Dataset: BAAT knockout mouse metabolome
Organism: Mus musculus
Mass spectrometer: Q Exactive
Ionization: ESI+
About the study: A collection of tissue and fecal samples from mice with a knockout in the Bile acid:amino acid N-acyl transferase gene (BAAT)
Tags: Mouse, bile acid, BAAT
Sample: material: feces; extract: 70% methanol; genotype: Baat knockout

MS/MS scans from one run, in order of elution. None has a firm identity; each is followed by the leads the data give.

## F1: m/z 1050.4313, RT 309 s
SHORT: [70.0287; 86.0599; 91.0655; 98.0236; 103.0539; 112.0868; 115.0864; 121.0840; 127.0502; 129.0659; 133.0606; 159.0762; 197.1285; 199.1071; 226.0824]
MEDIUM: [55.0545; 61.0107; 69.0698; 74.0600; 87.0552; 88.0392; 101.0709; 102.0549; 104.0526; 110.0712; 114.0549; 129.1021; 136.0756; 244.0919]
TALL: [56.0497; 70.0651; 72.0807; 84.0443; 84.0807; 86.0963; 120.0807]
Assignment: By mass alone: 159.0762 C6H11N2O3+, 136.0756 C8H10NO+, 129.0659 C5H9N2O2+, 127.0502 C5H7N2O2+, 115.0864 C5H11N2O+, 114.0549 C5H8NO2+, 112.0868 C5H10N3+, 110.0712 C5H8N3+, 103.0539 C8H7+, 102.0549 C4H8NO2+, 101.0709 C4H9N2O+, 98.0236 C4H4NO2+, 88.0392 C3H6NO2+, 87.0552 C3H7N2O+, 86.0963 C5H12N+, 86.0599 C4H8NO+, 84.0807 C5H10N+, 84.0443 C4H6NO+, 74.0600 C3H8NO+, 72.0807 C4H10N+, 70.0651 C4H8N+, 70.0287 C3H4NO+, 69.0698 C5H9+, 56.0497 C3H6N+, 55.0545 C4H7+. Commonly read as 136.0756 (tyrosine immonium), 110.0712 (histidine immonium), 86.0963 (leucine or isoleucine immonium), though other structures fit. No formula scored well. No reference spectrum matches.

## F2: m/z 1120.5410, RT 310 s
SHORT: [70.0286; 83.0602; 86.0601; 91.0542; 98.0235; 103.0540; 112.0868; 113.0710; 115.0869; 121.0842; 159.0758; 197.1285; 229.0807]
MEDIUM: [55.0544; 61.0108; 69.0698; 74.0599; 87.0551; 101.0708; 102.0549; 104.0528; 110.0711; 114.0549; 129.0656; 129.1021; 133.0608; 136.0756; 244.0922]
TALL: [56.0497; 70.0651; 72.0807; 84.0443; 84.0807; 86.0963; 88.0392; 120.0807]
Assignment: By mass alone: 159.0758 C6H11N2O3+, 136.0756 C8H10NO+, 129.0656 C5H9N2O2+, 115.0869 C5H11N2O+, 114.0549 C5H8NO2+, 113.0710 C5H9N2O+, 112.0868 C5H10N3+, 110.0711 C5H8N3+, 103.0540 C8H7+, 102.0549 C4H8NO2+, 101.0708 C4H9N2O+, 98.0235 C4H4NO2+, 91.0542 C7H7+, 88.0392 C3H6NO2+, 87.0551 C3H7N2O+, 86.0963 C5H12N+, 86.0601 C4H8NO+, 84.0807 C5H10N+, 84.0443 C4H6NO+, 83.0602 C4H7N2+, 74.0599 C3H8NO+, 72.0807 C4H10N+, 70.0651 C4H8N+, 70.0286 C3H4NO+, 69.0698 C5H9+, 56.0497 C3H6N+, 55.0544 C4H7+. Commonly read as 136.0756 (tyrosine immonium), 110.0711 (histidine immonium), 86.0963 (leucine or isoleucine immonium), though other structures fit. No formula scored well. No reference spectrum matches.

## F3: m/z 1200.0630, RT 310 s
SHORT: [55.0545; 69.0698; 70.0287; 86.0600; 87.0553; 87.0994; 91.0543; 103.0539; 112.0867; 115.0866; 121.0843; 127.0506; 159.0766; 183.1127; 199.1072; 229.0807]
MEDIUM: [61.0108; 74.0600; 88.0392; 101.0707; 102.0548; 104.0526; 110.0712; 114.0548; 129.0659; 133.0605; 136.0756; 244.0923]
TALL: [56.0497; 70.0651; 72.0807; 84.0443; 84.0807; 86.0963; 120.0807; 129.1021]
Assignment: By mass alone: 159.0766 C6H11N2O3+, 136.0756 C8H10NO+, 129.0659 C5H9N2O2+, 127.0506 C5H7N2O2+, 115.0866 C5H11N2O+, 114.0548 C5H8NO2+, 112.0867 C5H10N3+, 110.0712 C5H8N3+, 103.0539 C8H7+, 102.0548 C4H8NO2+, 101.0707 C4H9N2O+, 91.0543 C7H7+, 88.0392 C3H6NO2+, 87.0553 C3H7N2O+, 86.0963 C5H12N+, 86.0600 C4H8NO+, 84.0807 C5H10N+, 84.0443 C4H6NO+, 74.0600 C3H8NO+, 72.0807 C4H10N+, 70.0651 C4H8N+, 70.0287 C3H4NO+, 69.0698 C5H9+, 56.0497 C3H6N+, 55.0545 C4H7+. Commonly read as 110.0712 (histidine immonium), 86.0963 (leucine or isoleucine immonium), 84.0807 (lysine or pipecolate immonium), though other structures fit. No formula scored well. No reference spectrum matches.

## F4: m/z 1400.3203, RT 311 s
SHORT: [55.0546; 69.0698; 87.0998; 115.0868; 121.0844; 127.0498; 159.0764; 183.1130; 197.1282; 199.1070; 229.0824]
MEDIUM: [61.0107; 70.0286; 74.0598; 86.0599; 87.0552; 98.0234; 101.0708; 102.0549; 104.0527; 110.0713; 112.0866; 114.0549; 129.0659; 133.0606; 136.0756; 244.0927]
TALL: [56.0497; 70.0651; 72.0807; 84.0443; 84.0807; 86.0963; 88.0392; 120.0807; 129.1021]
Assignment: By mass alone: 159.0764 C6H11N2O3+, 136.0756 C8H10NO+, 129.0659 C5H9N2O2+, 127.0498 C5H7N2O2+, 115.0868 C5H11N2O+, 114.0549 C5H8NO2+, 112.0866 C5H10N3+, 110.0713 C5H8N3+, 102.0549 C4H8NO2+, 101.0708 C4H9N2O+, 98.0234 C4H4NO2+, 88.0392 C3H6NO2+, 87.0552 C3H7N2O+, 86.0963 C5H12N+, 86.0599 C4H8NO+, 84.0807 C5H10N+, 84.0443 C4H6NO+, 74.0598 C3H8NO+, 72.0807 C4H10N+, 70.0651 C4H8N+, 70.0286 C3H4NO+, 69.0698 C5H9+, 56.0497 C3H6N+, 55.0546 C4H7+. Commonly read as 136.0756 (tyrosine immonium), 110.0713 (histidine immonium), 86.0963 (leucine or isoleucine immonium), though other structures fit. No formula scored well. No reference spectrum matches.

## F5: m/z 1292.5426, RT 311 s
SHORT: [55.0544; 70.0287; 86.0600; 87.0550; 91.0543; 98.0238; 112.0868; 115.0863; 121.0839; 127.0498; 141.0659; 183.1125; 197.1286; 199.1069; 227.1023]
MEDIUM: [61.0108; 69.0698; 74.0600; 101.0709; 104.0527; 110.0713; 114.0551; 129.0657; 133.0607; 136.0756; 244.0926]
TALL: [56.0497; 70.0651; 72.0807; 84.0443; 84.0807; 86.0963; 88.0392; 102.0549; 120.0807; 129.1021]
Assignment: By mass alone: 141.0659 C6H9N2O2+, 136.0756 C8H10NO+, 129.0657 C5H9N2O2+, 127.0498 C5H7N2O2+, 115.0863 C5H11N2O+, 114.0551 C5H8NO2+, 112.0868 C5H10N3+, 110.0713 C5H8N3+, 102.0549 C4H8NO2+, 101.0709 C4H9N2O+, 98.0238 C4H4NO2+, 91.0543 C7H7+, 88.0392 C3H6NO2+, 87.0550 C3H7N2O+, 86.0963 C5H12N+, 86.0600 C4H8NO+, 84.0807 C5H10N+, 84.0443 C4H6NO+, 74.0600 C3H8NO+, 72.0807 C4H10N+, 70.0651 C4H8N+, 70.0287 C3H4NO+, 69.0698 C5H9+, 56.0497 C3H6N+, 55.0544 C4H7+. Commonly read as 136.0756 (tyrosine immonium), 110.0713 (histidine immonium), 86.0963 (leucine or isoleucine immonium), though other structures fit. No formula scored well. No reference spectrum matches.

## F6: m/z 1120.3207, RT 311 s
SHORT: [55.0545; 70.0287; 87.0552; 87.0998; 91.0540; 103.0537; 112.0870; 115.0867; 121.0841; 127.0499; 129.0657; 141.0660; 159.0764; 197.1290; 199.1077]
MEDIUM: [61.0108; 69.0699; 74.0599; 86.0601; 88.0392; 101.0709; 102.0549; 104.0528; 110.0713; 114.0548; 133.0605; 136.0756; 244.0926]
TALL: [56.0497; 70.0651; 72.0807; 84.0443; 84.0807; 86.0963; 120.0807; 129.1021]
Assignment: By mass alone: 159.0764 C6H11N2O3+, 141.0660 C6H9N2O2+, 136.0756 C8H10NO+, 129.0657 C5H9N2O2+, 127.0499 C5H7N2O2+, 115.0867 C5H11N2O+, 114.0548 C5H8NO2+, 112.0870 C5H10N3+, 110.0713 C5H8N3+, 103.0537 C8H7+, 102.0549 C4H8NO2+, 101.0709 C4H9N2O+, 91.0540 C7H7+, 88.0392 C3H6NO2+, 87.0552 C3H7N2O+, 86.0963 C5H12N+, 86.0601 C4H8NO+, 84.0807 C5H10N+, 84.0443 C4H6NO+, 74.0599 C3H8NO+, 72.0807 C4H10N+, 70.0651 C4H8N+, 70.0287 C3H4NO+, 69.0699 C5H9+, 56.0497 C3H6N+, 55.0545 C4H7+. Commonly read as 136.0756 (tyrosine immonium), 86.0963 (leucine or isoleucine immonium), 84.0807 (lysine or pipecolate immonium), though other structures fit. No formula scored well. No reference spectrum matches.

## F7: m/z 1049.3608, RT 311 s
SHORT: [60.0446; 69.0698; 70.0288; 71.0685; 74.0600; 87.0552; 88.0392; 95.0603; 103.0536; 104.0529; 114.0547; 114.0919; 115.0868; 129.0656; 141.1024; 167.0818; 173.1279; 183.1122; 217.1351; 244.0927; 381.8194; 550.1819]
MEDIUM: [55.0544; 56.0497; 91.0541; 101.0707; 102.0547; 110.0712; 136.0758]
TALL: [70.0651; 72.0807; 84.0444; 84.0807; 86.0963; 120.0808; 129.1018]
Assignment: By mass alone: 167.0818 C8H11N2O2+, 136.0758 C8H10NO+, 129.0656 C5H9N2O2+, 115.0868 C5H11N2O+, 114.0547 C5H8NO2+, 110.0712 C5H8N3+, 103.0536 C8H7+, 102.0547 C4H8NO2+, 101.0707 C4H9N2O+, 95.0603 C5H7N2+, 91.0541 C7H7+, 88.0392 C3H6NO2+, 87.0552 C3H7N2O+, 86.0963 C5H12N+, 84.0807 C5H10N+, 84.0444 C4H6NO+, 74.0600 C3H8NO+, 72.0807 C4H10N+, 70.0651 C4H8N+, 70.0288 C3H4NO+, 69.0698 C5H9+, 56.0497 C3H6N+, 55.0544 C4H7+. Commonly read as 136.0758 (tyrosine immonium), 110.0712 (histidine immonium), 86.0963 (leucine or isoleucine immonium), though other structures fit. No formula scored well. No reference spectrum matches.

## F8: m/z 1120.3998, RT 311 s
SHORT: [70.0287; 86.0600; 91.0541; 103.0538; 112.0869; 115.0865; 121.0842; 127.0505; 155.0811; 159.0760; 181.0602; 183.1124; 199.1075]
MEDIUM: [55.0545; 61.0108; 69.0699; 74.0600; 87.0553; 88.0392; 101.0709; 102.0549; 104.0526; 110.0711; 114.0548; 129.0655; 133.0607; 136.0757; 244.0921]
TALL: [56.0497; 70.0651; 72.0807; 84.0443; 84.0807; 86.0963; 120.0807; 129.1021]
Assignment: By mass alone: 159.0760 C6H11N2O3+, 155.0811 C7H11N2O2+, 136.0757 C8H10NO+, 129.0655 C5H9N2O2+, 127.0505 C5H7N2O2+, 115.0865 C5H11N2O+, 114.0548 C5H8NO2+, 112.0869 C5H10N3+, 110.0711 C5H8N3+, 103.0538 C8H7+, 102.0549 C4H8NO2+, 101.0709 C4H9N2O+, 91.0541 C7H7+, 88.0392 C3H6NO2+, 87.0553 C3H7N2O+, 86.0963 C5H12N+, 86.0600 C4H8NO+, 84.0807 C5H10N+, 84.0443 C4H6NO+, 74.0600 C3H8NO+, 72.0807 C4H10N+, 70.0651 C4H8N+, 70.0287 C3H4NO+, 69.0699 C5H9+, 56.0497 C3H6N+, 55.0545 C4H7+. Commonly read as 136.0757 (tyrosine immonium), 86.0963 (leucine or isoleucine immonium), 84.0807 (lysine or pipecolate immonium), though other structures fit. No formula scored well. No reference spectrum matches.

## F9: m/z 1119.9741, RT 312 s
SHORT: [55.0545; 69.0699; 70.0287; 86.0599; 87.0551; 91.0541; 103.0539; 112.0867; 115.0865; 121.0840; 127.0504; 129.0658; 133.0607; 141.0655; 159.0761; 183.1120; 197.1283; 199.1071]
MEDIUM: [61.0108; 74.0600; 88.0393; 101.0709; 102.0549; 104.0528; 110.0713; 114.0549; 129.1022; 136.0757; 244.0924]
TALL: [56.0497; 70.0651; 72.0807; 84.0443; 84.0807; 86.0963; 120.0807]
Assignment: By mass alone: 159.0761 C6H11N2O3+, 136.0757 C8H10NO+, 129.0658 C5H9N2O2+, 127.0504 C5H7N2O2+, 115.0865 C5H11N2O+, 114.0549 C5H8NO2+, 112.0867 C5H10N3+, 110.0713 C5H8N3+, 103.0539 C8H7+, 102.0549 C4H8NO2+, 101.0709 C4H9N2O+, 91.0541 C7H7+, 88.0393 C3H6NO2+, 87.0551 C3H7N2O+, 86.0963 C5H12N+, 86.0599 C4H8NO+, 84.0807 C5H10N+, 84.0443 C4H6NO+, 74.0600 C3H8NO+, 72.0807 C4H10N+, 70.0651 C4H8N+, 70.0287 C3H4NO+, 69.0699 C5H9+, 56.0497 C3H6N+, 55.0545 C4H7+. Commonly read as 86.0963 (leucine or isoleucine immonium), 84.0807 (lysine or pipecolate immonium), 84.0443 (glutamate or glutamine fragment), though other structures fit. No formula scored well. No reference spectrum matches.

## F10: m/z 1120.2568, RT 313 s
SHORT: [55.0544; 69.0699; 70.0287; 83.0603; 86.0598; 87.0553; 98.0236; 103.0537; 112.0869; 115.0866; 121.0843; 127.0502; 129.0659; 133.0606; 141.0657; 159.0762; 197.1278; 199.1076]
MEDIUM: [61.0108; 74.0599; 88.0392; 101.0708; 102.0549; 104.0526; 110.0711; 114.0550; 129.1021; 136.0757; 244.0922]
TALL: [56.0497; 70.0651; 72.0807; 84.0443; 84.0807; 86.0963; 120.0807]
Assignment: By mass alone: 159.0762 C6H11N2O3+, 136.0757 C8H10NO+, 129.0659 C5H9N2O2+, 127.0502 C5H7N2O2+, 115.0866 C5H11N2O+, 114.0550 C5H8NO2+, 112.0869 C5H10N3+, 110.0711 C5H8N3+, 103.0537 C8H7+, 102.0549 C4H8NO2+, 101.0708 C4H9N2O+, 98.0236 C4H4NO2+, 88.0392 C3H6NO2+, 87.0553 C3H7N2O+, 86.0963 C5H12N+, 86.0598 C4H8NO+, 84.0807 C5H10N+, 84.0443 C4H6NO+, 74.0599 C3H8NO+, 72.0807 C4H10N+, 70.0651 C4H8N+, 70.0287 C3H4NO+, 69.0699 C5H9+, 56.0497 C3H6N+, 55.0544 C4H7+. Commonly read as 110.0711 (histidine immonium), 86.0963 (leucine or isoleucine immonium), 84.0807 (lysine or pipecolate immonium), though other structures fit. No formula scored well. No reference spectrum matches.

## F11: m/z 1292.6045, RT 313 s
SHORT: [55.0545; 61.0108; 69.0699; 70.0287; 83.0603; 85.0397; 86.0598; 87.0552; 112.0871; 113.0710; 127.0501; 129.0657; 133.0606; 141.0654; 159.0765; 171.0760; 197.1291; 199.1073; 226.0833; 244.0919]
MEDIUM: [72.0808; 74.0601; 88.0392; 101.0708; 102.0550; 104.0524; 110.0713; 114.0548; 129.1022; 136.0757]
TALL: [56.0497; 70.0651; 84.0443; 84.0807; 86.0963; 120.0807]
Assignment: By mass alone: 159.0765 C6H11N2O3+, 141.0654 C6H9N2O2+, 136.0757 C8H10NO+, 129.0657 C5H9N2O2+, 127.0501 C5H7N2O2+, 114.0548 C5H8NO2+, 113.0710 C5H9N2O+, 112.0871 C5H10N3+, 110.0713 C5H8N3+, 102.0550 C4H8NO2+, 101.0708 C4H9N2O+, 88.0392 C3H6NO2+, 87.0552 C3H7N2O+, 86.0963 C5H12N+, 86.0598 C4H8NO+, 85.0397 C3H5N2O+, 84.0807 C5H10N+, 84.0443 C4H6NO+, 83.0603 C4H7N2+, 74.0601 C3H8NO+, 72.0808 C4H10N+, 70.0651 C4H8N+, 70.0287 C3H4NO+, 69.0699 C5H9+, 56.0497 C3H6N+, 55.0545 C4H7+. Commonly read as 136.0757 (tyrosine immonium), 110.0713 (histidine immonium), 86.0963 (leucine or isoleucine immonium), though other structures fit. No formula scored well. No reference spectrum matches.

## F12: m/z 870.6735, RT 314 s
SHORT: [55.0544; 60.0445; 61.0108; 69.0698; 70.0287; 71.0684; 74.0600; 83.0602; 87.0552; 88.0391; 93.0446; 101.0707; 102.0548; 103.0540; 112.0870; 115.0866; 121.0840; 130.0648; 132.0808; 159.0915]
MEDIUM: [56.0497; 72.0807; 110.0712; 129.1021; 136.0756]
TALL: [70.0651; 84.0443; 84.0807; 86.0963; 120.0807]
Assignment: By mass alone: 159.0915 C10H11N2+, 136.0756 C8H10NO+, 130.0648 C9H8N+, 110.0712 C5H8N3+, 103.0540 C8H7+, 102.0548 C4H8NO2+, 101.0707 C4H9N2O+, 87.0552 C3H7N2O+, 86.0963 C5H12N+, 84.0807 C5H10N+, 84.0443 C4H6NO+, 83.0602 C4H7N2+, 74.0600 C3H8NO+, 72.0807 C4H10N+, 70.0651 C4H8N+, 60.0445 C2H6NO+, 56.0497 C3H6N+, 55.0544 C4H7+. Commonly read as 136.0756 (tyrosine immonium), 110.0712 (histidine immonium), 86.0963 (leucine or isoleucine immonium), though other structures fit. No formula scored well. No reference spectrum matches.

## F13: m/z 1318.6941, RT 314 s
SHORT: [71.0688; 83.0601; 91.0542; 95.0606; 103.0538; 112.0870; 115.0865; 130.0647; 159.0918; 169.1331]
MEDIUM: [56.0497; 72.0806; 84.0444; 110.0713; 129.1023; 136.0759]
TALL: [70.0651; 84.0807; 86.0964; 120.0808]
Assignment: By mass alone: 159.0918 C10H11N2+, 136.0759 C8H10NO+, 115.0865 C5H11N2O+, 110.0713 C5H8N3+, 86.0964 C5H12N+, 84.0807 C5H10N+, 84.0444 C4H6NO+, 72.0806 C4H10N+, 70.0651 C4H8N+, 56.0497 C3H6N+. Commonly read as 110.0713 (histidine immonium), 86.0964 (leucine or isoleucine immonium), 84.0807 (lysine or pipecolate immonium), though other structures fit. No formula scored well. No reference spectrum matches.

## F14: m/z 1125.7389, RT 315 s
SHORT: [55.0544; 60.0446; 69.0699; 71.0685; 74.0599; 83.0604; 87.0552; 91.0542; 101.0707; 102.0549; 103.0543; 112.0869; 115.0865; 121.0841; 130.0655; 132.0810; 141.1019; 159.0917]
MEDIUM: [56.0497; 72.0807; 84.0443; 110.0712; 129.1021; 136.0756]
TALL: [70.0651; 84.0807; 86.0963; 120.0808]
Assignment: By mass alone: 159.0917 C10H11N2+, 136.0756 C8H10NO+, 130.0655 C9H8N+, 110.0712 C5H8N3+, 103.0543 C8H7+, 91.0542 C7H7+, 86.0963 C5H12N+, 84.0807 C5H10N+, 84.0443 C4H6NO+, 72.0807 C4H10N+, 70.0651 C4H8N+, 56.0497 C3H6N+, 55.0544 C4H7+. Commonly read as 110.0712 (histidine immonium), 86.0963 (leucine or isoleucine immonium), 84.0807 (lysine or pipecolate immonium), though other structures fit. No formula scored well. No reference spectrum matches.

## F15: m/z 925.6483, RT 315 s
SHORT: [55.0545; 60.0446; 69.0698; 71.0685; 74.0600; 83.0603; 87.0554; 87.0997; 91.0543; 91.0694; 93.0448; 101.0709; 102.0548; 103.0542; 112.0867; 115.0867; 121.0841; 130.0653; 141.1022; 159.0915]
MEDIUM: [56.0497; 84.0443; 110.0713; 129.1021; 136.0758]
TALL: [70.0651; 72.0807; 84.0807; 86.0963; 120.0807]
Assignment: Tentative composition C52H90N2NaO10+. Another ion of the same compound would help confirm this. Estimated probability 0.61.
Fragment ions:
  159.0915: C10H11N2+
  136.0758: C8H10NO+
  130.0653: C9H8N+
  102.0548: C4H8NO2+
  101.0709: C4H9N2O+
  91.0543: C7H7+
  87.0554: C3H7N2O+
  86.0963: C5H12N+
  84.0807: C5H10N+
  84.0443: C4H6NO+
  83.0603: C4H7N2+
  74.0600: C3H8NO+
  72.0807: C4H10N+
  70.0651: C4H8N+
  69.0698: C5H9+
  60.0446: C2H6NO+
  56.0497: C3H6N+
  55.0545: C4H7+

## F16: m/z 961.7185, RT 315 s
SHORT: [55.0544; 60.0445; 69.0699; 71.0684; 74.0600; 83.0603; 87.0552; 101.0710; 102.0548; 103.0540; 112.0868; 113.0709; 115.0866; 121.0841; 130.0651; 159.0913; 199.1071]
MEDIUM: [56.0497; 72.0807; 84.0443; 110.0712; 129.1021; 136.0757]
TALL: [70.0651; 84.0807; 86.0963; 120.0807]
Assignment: By mass alone: 159.0913 C10H11N2+, 136.0757 C8H10NO+, 130.0651 C9H8N+, 110.0712 C5H8N3+, 103.0540 C8H7+, 101.0710 C4H9N2O+, 86.0963 C5H12N+, 84.0807 C5H10N+, 84.0443 C4H6NO+, 83.0603 C4H7N2+, 72.0807 C4H10N+, 70.0651 C4H8N+, 56.0497 C3H6N+. Commonly read as 136.0757 (tyrosine immonium), 110.0712 (histidine immonium), 86.0963 (leucine or isoleucine immonium), though other structures fit. No formula scored well. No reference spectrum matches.
